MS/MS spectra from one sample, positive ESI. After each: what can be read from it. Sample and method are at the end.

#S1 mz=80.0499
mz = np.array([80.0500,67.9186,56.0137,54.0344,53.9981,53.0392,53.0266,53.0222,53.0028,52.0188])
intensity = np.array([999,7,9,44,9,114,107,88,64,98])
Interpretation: Neutral losses: HCN to 53.0392, C2H4 to 52.0188. Low-mass fragments fit 54.0344 C3H4N+, 53.0392 C4H5+, 52.0188 C3H2N+. Formula: undetermined. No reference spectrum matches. Observed at 21.0 min.

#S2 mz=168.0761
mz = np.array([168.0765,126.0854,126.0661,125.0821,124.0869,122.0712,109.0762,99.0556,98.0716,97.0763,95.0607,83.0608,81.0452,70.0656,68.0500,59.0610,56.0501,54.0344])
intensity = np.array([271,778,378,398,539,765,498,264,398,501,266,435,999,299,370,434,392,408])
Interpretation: C7H10N3O2+; most likely C7H9N3O2 as [M+H]+. No structure assigned. Observed at 21.0 min.
Peaks: 54.0344 = C3H4N+; 56.0501 = C3H6N+; 59.0610 = C2H7N2+; 68.0500 = C4H6N+; 70.0656 = C4H8N+; 81.0452 = C4H5N2+; 83.0608 = C4H7N2+; 95.0607 = C5H7N2+; 97.0763 = C5H9N2+; 98.0716 = C4H8N3+; 99.0556 = C4H7N2O+; 109.0762 = C6H9N2+; 122.0712 = C6H8N3+; 124.0869 = C6H10N3+; 126.0661 = C5H8N3O+; 168.0765 = C7H10N3O2+ (precursor)
Ranked candidates for C7H9N3O2 [M+H]+: 2-(4-amino-2-methylpyrimidin-5-yl)acetic acid, Cc1ncc(CC(=O)O)c(N)n1 (16%); Spinacine, O=C(O)C1Cc2[nH]cnc2CN1 (5%); something else (79%)

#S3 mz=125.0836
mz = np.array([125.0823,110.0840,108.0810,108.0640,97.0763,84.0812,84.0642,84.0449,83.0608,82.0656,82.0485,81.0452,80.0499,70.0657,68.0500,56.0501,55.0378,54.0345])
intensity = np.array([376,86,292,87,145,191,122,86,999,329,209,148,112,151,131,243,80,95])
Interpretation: Low-mass fragments fit 108.0810 C7H10N+, 97.0763 C5H9N2+, 84.0812 C5H10N+, 84.0449 C4H6NO+, 83.0608 C4H7N2+, 82.0656 C5H8N+, 81.0452 C4H5N2+, 80.0499 C5H6N+, 70.0657 C4H8N+, 68.0500 C4H6N+, 56.0501 C3H6N+, 54.0345 C3H4N+. Formula: undetermined. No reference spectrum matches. Observed at 21.0 min.

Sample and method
Organism or sample type: Arabidopsis thaliana
Acquired on: Q Exactive
Time: 1 h after wounding
Material: leaves
Genotype: wild type (Col)
Setting: ambient light
Treatment: wounding
Extract: methanol-water (1:1)
Method: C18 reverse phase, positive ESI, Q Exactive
Study: Athaliana WT mutant 0-6h positive mode
Accession: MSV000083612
